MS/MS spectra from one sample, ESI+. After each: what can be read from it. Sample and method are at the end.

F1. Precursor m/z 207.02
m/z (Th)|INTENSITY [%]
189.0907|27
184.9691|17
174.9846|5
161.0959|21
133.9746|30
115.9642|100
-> Reads as inorganic or metal-containing ion. This scan alone may not settle the call. Eluted at 289 s.

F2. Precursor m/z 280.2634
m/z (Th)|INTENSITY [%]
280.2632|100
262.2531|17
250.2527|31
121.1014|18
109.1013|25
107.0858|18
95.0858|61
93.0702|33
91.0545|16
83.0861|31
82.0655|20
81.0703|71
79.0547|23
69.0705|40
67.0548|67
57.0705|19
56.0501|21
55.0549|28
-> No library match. No formula scored well. Fragments with one fitting formula: 95.0858 C7H11+, 93.0702 C7H9+, 81.0703 C6H9+. Eluted at 298 s.

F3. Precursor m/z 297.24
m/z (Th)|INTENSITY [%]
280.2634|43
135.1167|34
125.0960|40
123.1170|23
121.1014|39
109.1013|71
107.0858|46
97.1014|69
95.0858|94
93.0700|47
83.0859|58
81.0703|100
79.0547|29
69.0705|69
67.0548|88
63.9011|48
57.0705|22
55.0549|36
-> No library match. No formula scored well. Fragments with one fitting formula: 97.1014 C7H13+, 95.0858 C7H11+, 81.0703 C6H9+. Eluted at 299 s.

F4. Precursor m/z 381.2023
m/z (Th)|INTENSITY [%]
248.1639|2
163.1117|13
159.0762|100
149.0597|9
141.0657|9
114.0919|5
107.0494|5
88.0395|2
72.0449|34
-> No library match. No formula scored well. Fragments with one fitting formula: 163.1117 C11H15O+, 159.0762 C6H11N2O3+, 72.0449 C3H6NO+. Eluted at 296 s.

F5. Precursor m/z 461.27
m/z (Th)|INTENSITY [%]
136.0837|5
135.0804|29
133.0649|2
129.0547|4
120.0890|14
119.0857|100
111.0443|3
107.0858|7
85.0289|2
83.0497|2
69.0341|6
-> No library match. No formula scored well. Fragments with one fitting formula: 135.0804 C9H11O+, 119.0857 C9H11+, 107.0858 C8H11+. Eluted at 292 s.

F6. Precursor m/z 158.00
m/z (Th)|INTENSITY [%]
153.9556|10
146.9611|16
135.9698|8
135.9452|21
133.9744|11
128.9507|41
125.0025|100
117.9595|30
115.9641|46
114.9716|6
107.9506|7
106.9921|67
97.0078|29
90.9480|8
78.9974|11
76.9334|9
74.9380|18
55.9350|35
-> Reads as inorganic or metal-containing ion. Eluted at 284 s.

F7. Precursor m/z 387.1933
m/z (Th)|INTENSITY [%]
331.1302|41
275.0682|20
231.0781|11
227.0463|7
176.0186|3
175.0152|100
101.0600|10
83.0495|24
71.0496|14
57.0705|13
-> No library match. No formula scored well. Fragments with one fitting formula: 101.0600 C5H9O2+, 83.0495 C5H7O+, 71.0496 C4H7O+. Eluted at 290 s.

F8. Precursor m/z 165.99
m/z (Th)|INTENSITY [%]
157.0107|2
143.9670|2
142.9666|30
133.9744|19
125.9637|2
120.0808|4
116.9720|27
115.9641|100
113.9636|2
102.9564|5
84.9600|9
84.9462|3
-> Reads as inorganic or metal-containing ion. Eluted at 278 s.

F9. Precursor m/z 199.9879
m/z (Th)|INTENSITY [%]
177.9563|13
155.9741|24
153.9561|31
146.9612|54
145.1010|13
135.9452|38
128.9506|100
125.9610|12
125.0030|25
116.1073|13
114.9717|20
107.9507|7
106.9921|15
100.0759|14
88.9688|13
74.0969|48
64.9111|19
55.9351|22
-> Reads as iron adduct ion (FeC5H8N2O3+). Eluted at 298 s.

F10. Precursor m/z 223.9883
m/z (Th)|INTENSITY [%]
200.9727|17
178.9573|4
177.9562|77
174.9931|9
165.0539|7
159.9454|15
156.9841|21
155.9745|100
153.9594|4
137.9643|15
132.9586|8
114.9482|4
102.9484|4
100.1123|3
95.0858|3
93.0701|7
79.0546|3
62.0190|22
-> Reads as inorganic or metal-containing ion. Eluted at 302 s.

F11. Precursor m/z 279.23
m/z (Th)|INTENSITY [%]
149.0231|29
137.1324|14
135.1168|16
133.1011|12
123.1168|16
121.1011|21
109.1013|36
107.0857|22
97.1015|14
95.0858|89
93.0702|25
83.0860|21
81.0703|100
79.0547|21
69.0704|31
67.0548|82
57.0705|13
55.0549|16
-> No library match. No formula scored well. Fragments with one fitting formula: 121.1011 C9H13+, 109.1013 C8H13+, 69.0704 C5H9+. Eluted at 299 s.

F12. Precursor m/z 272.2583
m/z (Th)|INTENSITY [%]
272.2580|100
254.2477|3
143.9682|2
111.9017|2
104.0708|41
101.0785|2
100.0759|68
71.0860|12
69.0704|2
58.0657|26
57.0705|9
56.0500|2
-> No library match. No formula scored well. Fragments with one fitting formula: 104.0708 C4H10NO2+, 100.0759 C5H10NO+, 71.0860 C5H11+. Eluted at 277 s.

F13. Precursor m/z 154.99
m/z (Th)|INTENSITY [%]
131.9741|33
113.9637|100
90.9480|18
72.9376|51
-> Reads as inorganic or metal-containing ion. Eluted at 287 s.

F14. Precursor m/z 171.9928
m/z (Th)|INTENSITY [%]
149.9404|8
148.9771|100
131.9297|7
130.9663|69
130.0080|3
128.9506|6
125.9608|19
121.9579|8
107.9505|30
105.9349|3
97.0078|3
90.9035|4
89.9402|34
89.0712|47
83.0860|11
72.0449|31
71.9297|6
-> Reads as inorganic or metal-containing ion. Eluted at 277 s.

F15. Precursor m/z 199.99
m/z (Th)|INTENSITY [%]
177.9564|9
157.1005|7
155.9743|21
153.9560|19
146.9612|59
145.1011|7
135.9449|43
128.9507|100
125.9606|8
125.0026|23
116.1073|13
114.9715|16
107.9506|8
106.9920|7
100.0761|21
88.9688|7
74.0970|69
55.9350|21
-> Reads as iron adduct ion (FeC4H13O3Cl+). Eluted at 289 s.

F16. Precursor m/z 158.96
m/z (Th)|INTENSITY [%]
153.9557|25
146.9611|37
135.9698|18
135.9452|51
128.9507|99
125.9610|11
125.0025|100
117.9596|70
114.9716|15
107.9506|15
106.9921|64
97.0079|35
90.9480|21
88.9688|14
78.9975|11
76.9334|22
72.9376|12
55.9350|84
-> Reads as inorganic or metal-containing ion. Eluted at 276 s.

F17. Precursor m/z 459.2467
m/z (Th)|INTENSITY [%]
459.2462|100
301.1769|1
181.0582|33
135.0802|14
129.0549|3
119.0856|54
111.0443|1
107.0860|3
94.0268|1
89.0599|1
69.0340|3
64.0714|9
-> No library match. No formula scored well. Fragments with one fitting formula: 135.0802 C9H11O+, 119.0856 C9H11+, 107.0860 C8H11+. Eluted at 296 s.

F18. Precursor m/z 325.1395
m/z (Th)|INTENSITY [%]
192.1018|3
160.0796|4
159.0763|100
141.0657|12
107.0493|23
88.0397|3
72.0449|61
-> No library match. No formula scored well. Fragments with one fitting formula: 159.0763 C6H11N2O3+, 107.0493 C7H7O+, 72.0449 C3H6NO+. Eluted at 296 s.

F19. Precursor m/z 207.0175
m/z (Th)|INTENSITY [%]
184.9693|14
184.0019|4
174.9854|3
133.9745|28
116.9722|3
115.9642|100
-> Reads as inorganic or metal-containing ion. Eluted at 299 s.

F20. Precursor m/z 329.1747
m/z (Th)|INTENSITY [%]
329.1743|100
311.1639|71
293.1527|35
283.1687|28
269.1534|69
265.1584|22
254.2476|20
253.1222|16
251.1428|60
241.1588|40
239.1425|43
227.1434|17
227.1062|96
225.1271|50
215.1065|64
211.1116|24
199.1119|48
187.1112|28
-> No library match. No formula scored well. Eluted at 299 s.

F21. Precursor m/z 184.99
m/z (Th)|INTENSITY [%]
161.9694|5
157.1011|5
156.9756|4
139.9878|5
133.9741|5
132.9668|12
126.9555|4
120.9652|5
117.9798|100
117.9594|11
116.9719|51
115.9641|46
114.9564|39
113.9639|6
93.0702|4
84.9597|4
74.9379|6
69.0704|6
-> Reads as inorganic or metal-containing ion. Eluted at 291 s.

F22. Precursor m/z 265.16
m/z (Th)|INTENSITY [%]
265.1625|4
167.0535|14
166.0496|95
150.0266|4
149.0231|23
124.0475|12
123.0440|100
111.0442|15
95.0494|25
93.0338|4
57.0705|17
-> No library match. No formula scored well. Fragments with one fitting formula: 95.0494 C6H7O+. Eluted at 280 s.

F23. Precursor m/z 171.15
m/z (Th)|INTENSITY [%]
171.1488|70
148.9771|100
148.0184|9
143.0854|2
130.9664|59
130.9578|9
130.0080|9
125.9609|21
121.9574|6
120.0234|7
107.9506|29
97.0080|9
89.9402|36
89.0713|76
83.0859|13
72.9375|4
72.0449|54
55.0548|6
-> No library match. No formula scored well. Fragments with one fitting formula: 89.0713 C3H9N2O+, 83.0859 C6H11+, 72.0449 C3H6NO+. Eluted at 288 s.

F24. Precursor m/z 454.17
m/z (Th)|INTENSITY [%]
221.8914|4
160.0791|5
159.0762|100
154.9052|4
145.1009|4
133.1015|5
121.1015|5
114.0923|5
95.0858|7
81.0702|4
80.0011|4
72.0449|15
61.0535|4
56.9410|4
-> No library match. No formula scored well. Fragments with one fitting formula: 159.0762 C6H11N2O3+, 95.0858 C7H11+, 72.0449 C3H6NO+. Eluted at 296 s.

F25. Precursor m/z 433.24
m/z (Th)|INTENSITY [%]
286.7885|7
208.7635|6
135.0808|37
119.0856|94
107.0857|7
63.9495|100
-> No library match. No formula scored well. Fragments with one fitting formula: 135.0808 C9H11O+, 119.0856 C9H11+, 107.0857 C8H11+. Eluted at 294 s.

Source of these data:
Source: Euphorbiaceae
Acquired on: Q-Exactive Plus
Preparation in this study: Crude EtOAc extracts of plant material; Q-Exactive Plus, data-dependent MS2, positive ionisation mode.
Setting: New Caledonia
Extract: ethyl acetate
Material: plant crude extract
Method: Q-Exactive Plus, ddMS2, positive mode
Project: New Caledonian Euphorbiaceae part1
Repository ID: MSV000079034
